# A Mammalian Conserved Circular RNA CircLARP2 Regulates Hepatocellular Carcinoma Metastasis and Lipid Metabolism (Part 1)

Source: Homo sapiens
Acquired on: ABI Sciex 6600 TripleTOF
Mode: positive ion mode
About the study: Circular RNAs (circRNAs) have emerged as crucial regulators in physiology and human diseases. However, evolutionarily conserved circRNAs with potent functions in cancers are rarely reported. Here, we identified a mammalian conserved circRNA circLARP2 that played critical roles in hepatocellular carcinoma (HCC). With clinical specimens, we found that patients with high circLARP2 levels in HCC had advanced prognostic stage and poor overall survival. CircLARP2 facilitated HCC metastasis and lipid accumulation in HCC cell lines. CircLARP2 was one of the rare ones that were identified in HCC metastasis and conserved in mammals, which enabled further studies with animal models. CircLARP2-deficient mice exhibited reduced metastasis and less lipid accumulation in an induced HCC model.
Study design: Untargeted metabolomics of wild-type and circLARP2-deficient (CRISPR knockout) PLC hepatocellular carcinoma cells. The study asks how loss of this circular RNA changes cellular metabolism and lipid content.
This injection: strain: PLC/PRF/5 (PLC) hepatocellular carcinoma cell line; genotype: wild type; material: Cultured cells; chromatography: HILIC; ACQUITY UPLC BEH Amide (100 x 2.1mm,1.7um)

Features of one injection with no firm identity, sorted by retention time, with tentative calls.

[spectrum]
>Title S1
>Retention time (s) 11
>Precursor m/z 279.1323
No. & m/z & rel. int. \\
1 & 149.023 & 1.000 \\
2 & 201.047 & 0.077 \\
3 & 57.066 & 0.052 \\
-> Tentative formulas, best first: C14H19N2O4+ (71% of fragment height).

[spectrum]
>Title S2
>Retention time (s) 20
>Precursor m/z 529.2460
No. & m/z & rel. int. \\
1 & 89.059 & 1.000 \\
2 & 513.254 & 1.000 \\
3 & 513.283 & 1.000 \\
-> The ion is C28H43KO5P+. This ion alone may not settle the call.

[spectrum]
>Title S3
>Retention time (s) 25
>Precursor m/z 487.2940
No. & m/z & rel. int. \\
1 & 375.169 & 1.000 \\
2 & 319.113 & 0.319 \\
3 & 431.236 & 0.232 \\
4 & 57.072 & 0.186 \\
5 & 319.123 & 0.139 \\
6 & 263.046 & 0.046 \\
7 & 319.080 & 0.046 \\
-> [M+H]+ of C29H43O4P; best candidate, uncertain: CC(C)(C)c1cc2c(c(C(C)(C)C)c1)OP(=O)(O)Oc1c(cc(C(C)(C)C)cc1C(C)(C)C)C2.
Annotated peaks: 375.169 C21H28O4P+; 431.236 C25H36O4P+
Candidates for C29H43O4P [M+H]+, with the chance of each: CC(C)(C)c1cc2c(c(C(C)(C)C)c1)OP(=O)(O)Oc1c(cc(C(C)(C)C)cc1C(C)(C)C)C2 (0.52); CC(C)(C)c1ccc2c(C(C)(C)C)c1Cc1c(C(C)(C)C)ccc(c1C(C)(C)C)OP(=O)(O)O2 (0.04); COP1(=O)Oc2c(cc(C(C)(C)C)cc2C(C)(C)C)-c2cc(C(C)(C)C)cc(C(C)(C)C)c2O1 (0.04); CC(C)(C)c1cc2c(c(C(C)(C)C)c1)Cc1c(cc(C(C)(C)C)cc1C(C)(C)C)OP(=O)(O)O2 (0.04); other (0.36)

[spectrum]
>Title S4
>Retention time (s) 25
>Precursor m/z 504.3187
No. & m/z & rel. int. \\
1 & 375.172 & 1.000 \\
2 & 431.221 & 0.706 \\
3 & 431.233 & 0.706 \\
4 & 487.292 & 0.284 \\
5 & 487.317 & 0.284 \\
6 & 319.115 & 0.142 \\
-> Ion formula probably C29H44NO6+. The selected precursor is its M+2 isotope peak.

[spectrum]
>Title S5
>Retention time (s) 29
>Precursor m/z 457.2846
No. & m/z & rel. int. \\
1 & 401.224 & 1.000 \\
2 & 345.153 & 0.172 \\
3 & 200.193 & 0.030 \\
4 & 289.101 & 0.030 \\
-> Ion formula probably C28H42O3P+.
Annotated peaks: 401.224 C24H34O3P+
Candidates for C28H41O3P [M+H]+, with the chance of each: CC(C)(C)c1cc(C(C)(C)C)c2op(O)oc3c(C(C)(C)C)cc(C(C)(C)C)cc3c2c1 (0.27); other (0.73)

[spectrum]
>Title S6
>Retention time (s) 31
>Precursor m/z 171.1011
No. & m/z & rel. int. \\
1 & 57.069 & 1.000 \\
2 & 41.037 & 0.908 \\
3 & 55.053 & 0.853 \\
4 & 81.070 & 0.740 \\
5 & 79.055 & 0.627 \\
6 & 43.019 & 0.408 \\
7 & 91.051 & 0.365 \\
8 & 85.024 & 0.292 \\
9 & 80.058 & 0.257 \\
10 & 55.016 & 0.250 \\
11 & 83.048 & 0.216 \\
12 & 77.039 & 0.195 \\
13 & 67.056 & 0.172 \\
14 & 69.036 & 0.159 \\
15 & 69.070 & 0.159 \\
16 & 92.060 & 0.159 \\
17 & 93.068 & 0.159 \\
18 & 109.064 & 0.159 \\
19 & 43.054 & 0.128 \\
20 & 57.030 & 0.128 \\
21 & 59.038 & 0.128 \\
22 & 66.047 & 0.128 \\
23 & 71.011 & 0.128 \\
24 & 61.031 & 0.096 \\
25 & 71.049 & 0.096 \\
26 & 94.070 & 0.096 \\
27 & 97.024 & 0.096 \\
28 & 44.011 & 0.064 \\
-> Ion C9H15O3+, likely [M+H-H2O]+ of C9H16O4; structure open. This ion alone may not settle the call.
Annotated peaks: 41.037 C3H5+; 43.054 C3H7+; 55.016 C3H3O+; 55.053 C4H7+; 57.069 C4H9+; 69.070 C5H9+; 71.011 C3H3O2+; 71.049 C4H7O+; 77.039 C6H5+; 79.055 C6H7+; 81.070 C6H9+; 83.048 C5H7O+; 109.064 C7H9O+

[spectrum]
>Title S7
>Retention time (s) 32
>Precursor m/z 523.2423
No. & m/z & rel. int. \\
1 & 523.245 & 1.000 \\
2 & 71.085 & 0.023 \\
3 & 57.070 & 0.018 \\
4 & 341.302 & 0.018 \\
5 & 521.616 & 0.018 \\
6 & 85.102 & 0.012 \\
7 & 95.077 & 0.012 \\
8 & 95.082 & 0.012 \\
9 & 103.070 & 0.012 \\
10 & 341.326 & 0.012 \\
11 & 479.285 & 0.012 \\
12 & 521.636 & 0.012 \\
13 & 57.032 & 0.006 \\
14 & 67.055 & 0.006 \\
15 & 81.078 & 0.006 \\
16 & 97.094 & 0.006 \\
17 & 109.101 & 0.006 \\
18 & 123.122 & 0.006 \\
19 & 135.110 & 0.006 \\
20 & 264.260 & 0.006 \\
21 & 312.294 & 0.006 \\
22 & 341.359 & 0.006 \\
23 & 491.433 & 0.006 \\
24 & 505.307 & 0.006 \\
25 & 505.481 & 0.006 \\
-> The ion is C29H40KO6+. This ion alone may not settle the call.

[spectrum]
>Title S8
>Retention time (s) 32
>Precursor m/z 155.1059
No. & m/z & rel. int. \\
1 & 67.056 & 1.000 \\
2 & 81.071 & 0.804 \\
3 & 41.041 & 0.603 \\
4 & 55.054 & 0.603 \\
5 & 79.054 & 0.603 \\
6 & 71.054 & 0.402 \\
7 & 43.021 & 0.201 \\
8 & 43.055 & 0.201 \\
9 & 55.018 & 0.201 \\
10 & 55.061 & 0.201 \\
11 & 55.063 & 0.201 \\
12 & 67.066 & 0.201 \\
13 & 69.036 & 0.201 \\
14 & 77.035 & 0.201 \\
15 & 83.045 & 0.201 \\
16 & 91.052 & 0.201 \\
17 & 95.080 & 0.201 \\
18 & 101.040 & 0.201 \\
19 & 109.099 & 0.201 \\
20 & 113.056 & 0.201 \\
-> Ion formula probably C9H15O2+. The call may need more than this one scan. Much of the strong signal is not assigned to this ion.

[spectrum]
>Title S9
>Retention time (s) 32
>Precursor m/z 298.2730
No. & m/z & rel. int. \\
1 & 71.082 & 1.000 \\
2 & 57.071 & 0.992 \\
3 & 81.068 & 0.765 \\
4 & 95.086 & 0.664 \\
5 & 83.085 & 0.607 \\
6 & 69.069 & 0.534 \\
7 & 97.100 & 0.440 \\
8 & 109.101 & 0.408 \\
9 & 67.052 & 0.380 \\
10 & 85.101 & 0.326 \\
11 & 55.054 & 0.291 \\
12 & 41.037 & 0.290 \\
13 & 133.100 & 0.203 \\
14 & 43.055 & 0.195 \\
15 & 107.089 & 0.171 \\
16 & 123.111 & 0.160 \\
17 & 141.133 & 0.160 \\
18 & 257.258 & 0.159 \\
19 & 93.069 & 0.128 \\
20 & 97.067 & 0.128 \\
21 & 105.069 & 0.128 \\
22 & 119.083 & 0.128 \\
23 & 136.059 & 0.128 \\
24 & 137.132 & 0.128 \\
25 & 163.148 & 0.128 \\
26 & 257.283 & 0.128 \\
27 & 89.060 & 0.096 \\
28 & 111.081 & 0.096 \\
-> The ion is C18H36NO2+.
Annotated peaks: 41.037 C3H5+; 43.055 C3H7+; 55.054 C4H7+; 57.071 C4H9+; 69.069 C5H9+; 81.068 C6H9+; 83.085 C6H11+; 85.101 C6H13+; 93.069 C7H9+; 95.086 C7H11+; 97.100 C7H13+; 105.069 C8H9+; 109.101 C8H13+; 111.081 C7H11O+; 133.100 C10H13+; 137.132 C10H17+; 163.148 C12H19+

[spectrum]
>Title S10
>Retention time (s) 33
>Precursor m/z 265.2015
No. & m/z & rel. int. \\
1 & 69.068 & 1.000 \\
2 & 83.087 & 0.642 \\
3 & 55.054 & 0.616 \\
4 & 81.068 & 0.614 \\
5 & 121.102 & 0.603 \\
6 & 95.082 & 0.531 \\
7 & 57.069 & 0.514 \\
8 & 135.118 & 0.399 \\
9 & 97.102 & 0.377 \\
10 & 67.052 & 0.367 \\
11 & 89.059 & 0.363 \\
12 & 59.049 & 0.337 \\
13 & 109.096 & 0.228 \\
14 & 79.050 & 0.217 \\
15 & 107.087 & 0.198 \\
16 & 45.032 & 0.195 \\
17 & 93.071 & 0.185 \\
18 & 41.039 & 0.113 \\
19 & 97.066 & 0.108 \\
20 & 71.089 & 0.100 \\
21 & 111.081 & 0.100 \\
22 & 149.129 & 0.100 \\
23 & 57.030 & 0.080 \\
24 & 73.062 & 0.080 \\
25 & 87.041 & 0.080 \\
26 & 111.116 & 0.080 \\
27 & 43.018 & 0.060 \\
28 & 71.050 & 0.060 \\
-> Small ions: 93.071 C7H9+, 89.059 C4H9O2+, 59.049 C3H7O+, 57.069 C4H9+, 55.054 C4H7+, 45.032 C2H5O+, 43.018 C2H3O+, 41.039 C3H5+. Possible markers: 89.059 (polyethylene glycol unit). The spectrum may be mixed.

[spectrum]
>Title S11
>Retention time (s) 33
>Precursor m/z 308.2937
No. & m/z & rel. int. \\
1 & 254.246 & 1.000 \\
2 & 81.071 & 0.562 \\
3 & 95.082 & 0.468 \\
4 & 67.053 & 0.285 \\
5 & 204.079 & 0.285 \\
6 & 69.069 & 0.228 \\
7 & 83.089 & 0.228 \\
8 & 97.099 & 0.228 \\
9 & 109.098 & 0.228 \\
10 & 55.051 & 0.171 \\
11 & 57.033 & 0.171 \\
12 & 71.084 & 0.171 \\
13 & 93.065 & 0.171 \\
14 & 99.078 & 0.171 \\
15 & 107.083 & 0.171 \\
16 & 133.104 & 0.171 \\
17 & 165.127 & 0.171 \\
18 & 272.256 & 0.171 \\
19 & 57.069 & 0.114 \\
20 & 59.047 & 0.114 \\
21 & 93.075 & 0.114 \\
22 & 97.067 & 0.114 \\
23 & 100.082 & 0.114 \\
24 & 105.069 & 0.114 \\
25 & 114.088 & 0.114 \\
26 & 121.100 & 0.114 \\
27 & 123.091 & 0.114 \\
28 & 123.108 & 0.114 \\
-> The ion is C20H38NO+. This ion alone may not settle the call. Much of the strong signal is not assigned to this ion.

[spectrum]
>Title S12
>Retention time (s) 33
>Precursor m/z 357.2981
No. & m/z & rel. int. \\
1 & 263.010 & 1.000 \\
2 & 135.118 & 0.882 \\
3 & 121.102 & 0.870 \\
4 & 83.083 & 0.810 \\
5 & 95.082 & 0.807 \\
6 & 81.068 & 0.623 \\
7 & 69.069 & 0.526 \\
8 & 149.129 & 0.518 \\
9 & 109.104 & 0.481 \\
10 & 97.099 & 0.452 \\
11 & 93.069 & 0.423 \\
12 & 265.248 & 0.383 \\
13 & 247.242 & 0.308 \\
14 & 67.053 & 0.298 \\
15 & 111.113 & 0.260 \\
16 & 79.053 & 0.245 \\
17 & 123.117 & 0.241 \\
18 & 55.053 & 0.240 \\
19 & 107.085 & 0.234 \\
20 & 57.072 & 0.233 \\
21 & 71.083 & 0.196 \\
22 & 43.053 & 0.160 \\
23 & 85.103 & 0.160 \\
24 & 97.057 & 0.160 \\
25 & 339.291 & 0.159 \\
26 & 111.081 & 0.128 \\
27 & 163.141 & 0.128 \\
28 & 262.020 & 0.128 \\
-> Ion formula probably C21H41O4+. This ion alone may not settle the call. Much of the strong signal is not assigned to this ion.

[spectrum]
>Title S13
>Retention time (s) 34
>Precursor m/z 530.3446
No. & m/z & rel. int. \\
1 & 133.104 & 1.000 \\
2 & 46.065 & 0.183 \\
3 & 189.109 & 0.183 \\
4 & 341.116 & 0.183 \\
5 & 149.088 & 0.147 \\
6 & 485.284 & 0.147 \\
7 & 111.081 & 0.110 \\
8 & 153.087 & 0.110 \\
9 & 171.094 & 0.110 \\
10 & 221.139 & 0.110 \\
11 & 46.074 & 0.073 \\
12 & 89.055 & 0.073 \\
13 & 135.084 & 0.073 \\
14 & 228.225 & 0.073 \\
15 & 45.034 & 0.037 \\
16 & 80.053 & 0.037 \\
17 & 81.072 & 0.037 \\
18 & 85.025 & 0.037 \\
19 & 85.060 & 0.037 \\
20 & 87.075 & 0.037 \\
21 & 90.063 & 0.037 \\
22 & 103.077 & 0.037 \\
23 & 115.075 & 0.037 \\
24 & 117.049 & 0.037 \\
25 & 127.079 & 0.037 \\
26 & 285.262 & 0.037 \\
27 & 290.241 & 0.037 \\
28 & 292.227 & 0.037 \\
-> Losses from the precursor: C2H7N to 485.284. Small ions: 46.065 C2H8N+.

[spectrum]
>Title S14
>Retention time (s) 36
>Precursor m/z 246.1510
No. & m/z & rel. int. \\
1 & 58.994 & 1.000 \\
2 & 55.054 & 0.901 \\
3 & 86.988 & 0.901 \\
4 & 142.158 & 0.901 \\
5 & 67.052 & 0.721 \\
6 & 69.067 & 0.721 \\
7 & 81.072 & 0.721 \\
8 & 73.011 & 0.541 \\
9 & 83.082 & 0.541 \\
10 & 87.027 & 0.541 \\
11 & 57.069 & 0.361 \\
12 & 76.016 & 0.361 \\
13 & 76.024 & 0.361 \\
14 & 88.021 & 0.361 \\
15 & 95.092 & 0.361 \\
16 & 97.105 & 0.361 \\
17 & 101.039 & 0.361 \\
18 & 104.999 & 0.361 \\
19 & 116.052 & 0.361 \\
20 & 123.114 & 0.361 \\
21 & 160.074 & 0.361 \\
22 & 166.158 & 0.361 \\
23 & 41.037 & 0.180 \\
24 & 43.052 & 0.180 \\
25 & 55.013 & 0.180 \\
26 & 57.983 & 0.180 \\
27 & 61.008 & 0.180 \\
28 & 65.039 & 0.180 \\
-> Ion formula probably C12H24NO2S+.

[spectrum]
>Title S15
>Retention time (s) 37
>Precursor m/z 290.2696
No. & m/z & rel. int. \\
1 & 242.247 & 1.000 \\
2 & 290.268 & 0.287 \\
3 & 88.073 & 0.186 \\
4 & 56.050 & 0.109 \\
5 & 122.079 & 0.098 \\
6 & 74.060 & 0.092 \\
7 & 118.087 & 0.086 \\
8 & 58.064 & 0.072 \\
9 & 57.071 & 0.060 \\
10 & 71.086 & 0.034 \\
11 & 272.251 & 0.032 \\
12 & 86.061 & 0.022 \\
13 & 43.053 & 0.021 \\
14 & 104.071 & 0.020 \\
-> [M+H]+ of C16H35NO3; a weak lead is N,N-bis(2-hydroxyethyl)dodecan-1-amine oxide, CCCCCCCCCCCC[N+]([O-])(CCO)CCO or something close to it.
Annotated peaks: 56.050 C3H6N+; 57.071 C4H9+; 58.064 C3H8N+; 74.060 C3H8NO+; 118.087 C5H12NO2+; 122.079 C4H12NO3+; 242.247 C15H32NO+; 290.268 C16H36NO3+ precursor
Candidates for C16H35NO3 [M+H]+, with the chance of each: N,N-bis(2-hydroxyethyl)dodecan-1-amine oxide, CCCCCCCCCCCC[N+]([O-])(CCO)CCO (0.41); other (0.59)

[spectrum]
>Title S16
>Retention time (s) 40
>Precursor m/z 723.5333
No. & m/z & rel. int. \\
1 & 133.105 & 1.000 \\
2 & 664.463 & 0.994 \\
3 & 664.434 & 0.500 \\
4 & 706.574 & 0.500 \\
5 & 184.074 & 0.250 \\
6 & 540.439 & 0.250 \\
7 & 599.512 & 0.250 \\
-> Ion formula probably C39H77N2NaO6P+. This ion alone may not settle the call.

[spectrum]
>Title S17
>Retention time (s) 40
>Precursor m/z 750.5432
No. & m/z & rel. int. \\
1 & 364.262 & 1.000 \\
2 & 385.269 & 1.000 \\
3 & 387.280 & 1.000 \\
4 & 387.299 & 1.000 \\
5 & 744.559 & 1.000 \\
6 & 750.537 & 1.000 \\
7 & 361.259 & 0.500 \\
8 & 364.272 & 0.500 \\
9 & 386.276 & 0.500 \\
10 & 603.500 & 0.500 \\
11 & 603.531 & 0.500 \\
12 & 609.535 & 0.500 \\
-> Ion formula probably C43H77NO7P+.
Annotated peaks: 385.269 C18H42O6P+; 387.299 C22H44O3P+; 609.535 C38H74O3P+; 750.537 C43H77NO7P+ precursor

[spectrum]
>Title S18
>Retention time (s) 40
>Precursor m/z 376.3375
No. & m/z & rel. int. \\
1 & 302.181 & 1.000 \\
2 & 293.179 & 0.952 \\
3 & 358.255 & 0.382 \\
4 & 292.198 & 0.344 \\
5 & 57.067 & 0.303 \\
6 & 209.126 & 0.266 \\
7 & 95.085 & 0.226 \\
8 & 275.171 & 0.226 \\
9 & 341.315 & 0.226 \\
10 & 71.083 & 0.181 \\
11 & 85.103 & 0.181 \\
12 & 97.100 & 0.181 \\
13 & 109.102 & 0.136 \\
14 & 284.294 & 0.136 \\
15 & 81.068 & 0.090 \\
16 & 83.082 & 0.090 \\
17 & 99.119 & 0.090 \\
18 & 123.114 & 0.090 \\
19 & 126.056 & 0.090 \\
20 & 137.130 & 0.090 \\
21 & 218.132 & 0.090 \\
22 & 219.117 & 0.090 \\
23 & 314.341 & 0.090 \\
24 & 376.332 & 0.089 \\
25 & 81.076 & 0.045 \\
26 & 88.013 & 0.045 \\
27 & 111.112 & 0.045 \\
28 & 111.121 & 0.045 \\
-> Small ions: 109.102 C8H13+, 97.100 C7H13+. The spectrum may be mixed.

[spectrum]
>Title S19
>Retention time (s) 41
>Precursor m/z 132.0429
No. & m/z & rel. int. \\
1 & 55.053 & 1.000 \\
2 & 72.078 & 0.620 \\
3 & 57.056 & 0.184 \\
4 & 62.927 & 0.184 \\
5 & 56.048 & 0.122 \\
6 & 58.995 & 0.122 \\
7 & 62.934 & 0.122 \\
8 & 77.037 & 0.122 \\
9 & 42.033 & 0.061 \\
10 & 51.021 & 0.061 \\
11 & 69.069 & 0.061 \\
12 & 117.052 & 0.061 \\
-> Ion formula probably C8H6NO+. Possibly formed in the source. Much of the strong signal is not assigned to this ion. The spectrum may be mixed.
